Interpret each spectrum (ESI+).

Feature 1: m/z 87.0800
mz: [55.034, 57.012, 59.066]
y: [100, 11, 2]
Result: The ion is C5H11O+. This scan alone may not settle the call. Much of the strong signal is not assigned to this ion. Elutes at 720 s.

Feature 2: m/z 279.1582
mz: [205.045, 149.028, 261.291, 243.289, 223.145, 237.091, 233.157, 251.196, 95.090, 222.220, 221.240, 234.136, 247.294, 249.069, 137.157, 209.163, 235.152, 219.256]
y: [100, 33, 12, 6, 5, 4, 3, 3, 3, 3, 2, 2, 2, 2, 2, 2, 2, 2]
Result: The ion is C16H23O4+. This scan alone may not settle the call. Much of the strong signal is not assigned to this ion. Elutes at 720 s.

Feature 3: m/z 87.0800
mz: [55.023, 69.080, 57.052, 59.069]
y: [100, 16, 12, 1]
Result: Ion formula probably C5H11O+. This scan alone may not settle the call. Much of the strong signal is not assigned to this ion. Elutes at 721 s.

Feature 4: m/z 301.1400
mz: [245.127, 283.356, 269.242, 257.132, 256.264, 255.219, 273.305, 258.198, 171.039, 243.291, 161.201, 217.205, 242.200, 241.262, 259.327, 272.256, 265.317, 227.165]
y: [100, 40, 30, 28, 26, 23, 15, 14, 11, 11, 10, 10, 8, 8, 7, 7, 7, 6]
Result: The ion is C16H22NaO4+. This ion alone may not settle the call. Much of the strong signal is not assigned to this ion. Elutes at 721 s.

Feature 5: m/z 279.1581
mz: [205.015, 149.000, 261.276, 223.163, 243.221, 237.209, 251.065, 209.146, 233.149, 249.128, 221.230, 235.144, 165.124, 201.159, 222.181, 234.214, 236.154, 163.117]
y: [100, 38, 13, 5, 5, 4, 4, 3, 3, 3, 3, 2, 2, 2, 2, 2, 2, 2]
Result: Ion formula probably C16H23O4+. This scan alone may not settle the call. Much of the strong signal is not assigned to this ion. Elutes at 721 s.

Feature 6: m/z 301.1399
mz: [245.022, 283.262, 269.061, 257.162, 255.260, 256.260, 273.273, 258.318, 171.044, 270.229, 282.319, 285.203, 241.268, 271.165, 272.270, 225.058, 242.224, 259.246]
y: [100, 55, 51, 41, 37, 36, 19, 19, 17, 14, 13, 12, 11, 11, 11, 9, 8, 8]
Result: Ion formula probably C16H22NaO4+. This ion alone may not settle the call. Much of the strong signal is not assigned to this ion. Elutes at 722 s.

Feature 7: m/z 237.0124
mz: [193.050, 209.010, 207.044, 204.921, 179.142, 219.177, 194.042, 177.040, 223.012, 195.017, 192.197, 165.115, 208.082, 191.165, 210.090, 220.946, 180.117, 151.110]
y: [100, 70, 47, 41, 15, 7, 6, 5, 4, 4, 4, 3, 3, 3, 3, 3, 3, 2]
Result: Likely inorganic or metal-containing ion. This scan alone may not settle the call. Elutes at 726 s.

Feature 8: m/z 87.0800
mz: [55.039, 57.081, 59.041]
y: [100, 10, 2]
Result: Ion formula probably C5H11O+. This scan alone may not settle the call. Much of the strong signal is not assigned to this ion. Elutes at 732 s.

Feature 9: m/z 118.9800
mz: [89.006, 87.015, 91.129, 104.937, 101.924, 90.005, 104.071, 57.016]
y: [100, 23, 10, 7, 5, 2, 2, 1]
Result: Likely inorganic or metal-containing ion. This scan alone may not settle the call. Elutes at 736 s.

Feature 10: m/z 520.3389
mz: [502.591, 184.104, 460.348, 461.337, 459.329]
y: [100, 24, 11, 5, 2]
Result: Ion formula probably C26H51NO7P+. This scan alone may not settle the call. Much of the strong signal is not assigned to this ion. Elutes at 739 s.

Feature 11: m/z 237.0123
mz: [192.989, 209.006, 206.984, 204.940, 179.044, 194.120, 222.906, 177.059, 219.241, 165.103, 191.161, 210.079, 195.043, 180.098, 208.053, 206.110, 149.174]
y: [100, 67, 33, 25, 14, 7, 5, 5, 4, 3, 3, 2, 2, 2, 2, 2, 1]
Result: Likely inorganic or metal-containing ion. This scan alone may not settle the call. Elutes at 752 s.

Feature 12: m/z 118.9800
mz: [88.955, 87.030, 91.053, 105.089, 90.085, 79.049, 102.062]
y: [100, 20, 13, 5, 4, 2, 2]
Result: Likely inorganic or metal-containing ion. This scan alone may not settle the call. Elutes at 754 s.

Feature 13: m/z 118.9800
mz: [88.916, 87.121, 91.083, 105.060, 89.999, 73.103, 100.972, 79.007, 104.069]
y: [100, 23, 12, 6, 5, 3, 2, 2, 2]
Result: Likely inorganic or metal-containing ion. This scan alone may not settle the call. Elutes at 755 s.

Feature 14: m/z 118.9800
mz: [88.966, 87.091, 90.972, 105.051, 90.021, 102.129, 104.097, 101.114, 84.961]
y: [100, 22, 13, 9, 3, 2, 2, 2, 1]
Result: Likely inorganic or metal-containing ion. This scan alone may not settle the call. Elutes at 756 s.

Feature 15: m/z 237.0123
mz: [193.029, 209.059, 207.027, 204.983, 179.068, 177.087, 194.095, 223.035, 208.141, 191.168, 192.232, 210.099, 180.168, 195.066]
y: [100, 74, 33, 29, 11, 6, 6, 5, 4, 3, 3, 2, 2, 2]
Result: Likely inorganic or metal-containing ion. This scan alone may not settle the call. Elutes at 756 s.

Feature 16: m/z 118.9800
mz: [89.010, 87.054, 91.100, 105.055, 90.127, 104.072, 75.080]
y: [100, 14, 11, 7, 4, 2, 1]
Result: Likely inorganic or metal-containing ion. This scan alone may not settle the call. Elutes at 759 s.

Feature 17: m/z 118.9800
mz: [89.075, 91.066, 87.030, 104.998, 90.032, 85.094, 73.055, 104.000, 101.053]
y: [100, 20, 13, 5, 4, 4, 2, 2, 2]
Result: Likely inorganic or metal-containing ion. This scan alone may not settle the call. Elutes at 770 s.

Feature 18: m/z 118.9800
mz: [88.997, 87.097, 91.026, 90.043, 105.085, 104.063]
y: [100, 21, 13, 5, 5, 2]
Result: Likely inorganic or metal-containing ion. This scan alone may not settle the call. Elutes at 772 s.

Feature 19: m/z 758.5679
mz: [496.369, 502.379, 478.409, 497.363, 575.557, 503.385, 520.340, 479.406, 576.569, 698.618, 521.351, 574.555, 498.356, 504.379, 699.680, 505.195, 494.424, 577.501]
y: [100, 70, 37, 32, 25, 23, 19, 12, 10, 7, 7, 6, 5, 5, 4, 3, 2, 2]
label: [null, null, null, "C25H54O7P+", "C35H76O3P+", null, "C26H51NO7P+", null, "C38H74NO2+", null, null, "C38H72NO2+", "C24H53NO7P+", "C27H55NO5P+", null, null, null, null]
Result: Tentatively the lipid PC 34:2 (C42H80NO8P, [M+H]+). This scan alone may not settle the call. Elutes at 775 s.

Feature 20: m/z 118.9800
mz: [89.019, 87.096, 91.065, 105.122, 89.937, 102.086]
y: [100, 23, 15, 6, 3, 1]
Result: Likely inorganic or metal-containing ion. This scan alone may not settle the call. Elutes at 776 s.

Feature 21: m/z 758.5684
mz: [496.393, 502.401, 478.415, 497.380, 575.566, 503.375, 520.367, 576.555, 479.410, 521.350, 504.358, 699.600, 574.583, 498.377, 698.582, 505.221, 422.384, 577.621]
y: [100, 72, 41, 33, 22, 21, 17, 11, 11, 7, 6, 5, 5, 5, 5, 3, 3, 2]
label: ["C29H55NO3P+", "C28H57NO4P+", null, null, null, null, null, "C41H70N+", "C30H55O4+", null, null, null, null, null, null, null, null, null]
Result: Ion formula probably C42H81NO8P+. This scan alone may not settle the call. Elutes at 776 s.

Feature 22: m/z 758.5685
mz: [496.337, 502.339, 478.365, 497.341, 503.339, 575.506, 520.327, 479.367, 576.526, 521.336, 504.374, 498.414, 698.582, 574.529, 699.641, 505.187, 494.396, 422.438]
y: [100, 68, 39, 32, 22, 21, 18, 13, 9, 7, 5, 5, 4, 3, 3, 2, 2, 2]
label: ["C24H51NO7P+", null, "C25H53NO5P+", null, null, "C37H67O4+", null, null, null, null, null, "C29H56NO5+", null, null, null, null, null, null]
Result: Ion formula probably C42H81NO8P+. Elutes at 777 s.

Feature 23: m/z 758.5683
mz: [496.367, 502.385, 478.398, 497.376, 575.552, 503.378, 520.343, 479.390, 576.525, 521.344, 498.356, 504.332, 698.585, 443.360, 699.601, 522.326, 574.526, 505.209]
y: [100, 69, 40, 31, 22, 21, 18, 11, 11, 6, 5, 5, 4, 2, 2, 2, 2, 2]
label: [null, null, "C26H57NO4P+", "C29H54O4P+", "C35H76O3P+", null, "C26H51NO7P+", null, null, null, "C24H53NO7P+", null, null, null, null, null, null, null]
Result: Tentatively the lipid PC 34:2 (C42H80NO8P, [M+H]+). This scan alone may not settle the call. Elutes at 778 s.

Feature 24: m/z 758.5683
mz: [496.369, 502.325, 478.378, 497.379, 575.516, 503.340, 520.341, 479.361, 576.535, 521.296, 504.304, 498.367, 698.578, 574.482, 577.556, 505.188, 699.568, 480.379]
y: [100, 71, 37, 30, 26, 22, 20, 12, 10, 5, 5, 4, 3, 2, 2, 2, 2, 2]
label: [null, "C26H49NO6P+", null, null, null, null, "C26H51NO7P+", null, "C37H70NO3+", null, "C25H47NO7P+", null, null, null, null, null, null, null]
Result: Tentatively the lipid PC 34:2 (C42H80NO8P, [M+H]+). This scan alone may not settle the call. Elutes at 779 s.

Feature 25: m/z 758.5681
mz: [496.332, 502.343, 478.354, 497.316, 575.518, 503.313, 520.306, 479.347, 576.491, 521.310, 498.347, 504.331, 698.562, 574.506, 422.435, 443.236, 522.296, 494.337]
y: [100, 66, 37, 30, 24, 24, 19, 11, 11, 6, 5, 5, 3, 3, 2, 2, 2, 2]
label: [null, null, "C28H48NO5+", null, null, "C26H48O7P+", "C25H47NO8P+", "C25H52O6P+", null, null, null, null, null, null, null, null, null, null]
Result: Ion formula probably C42H81NO8P+. This scan alone may not settle the call. Elutes at 780 s.

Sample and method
Species: Homo sapiens
Instrument: LTQ Orbitrap Velos (Thermo Scientific)
Study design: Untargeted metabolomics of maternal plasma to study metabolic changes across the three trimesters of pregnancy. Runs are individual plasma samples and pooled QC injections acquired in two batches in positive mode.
Run details: material: maternal plasma
Title: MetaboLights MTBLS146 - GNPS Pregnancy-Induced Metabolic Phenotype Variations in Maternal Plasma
Tags: Homo sapiens
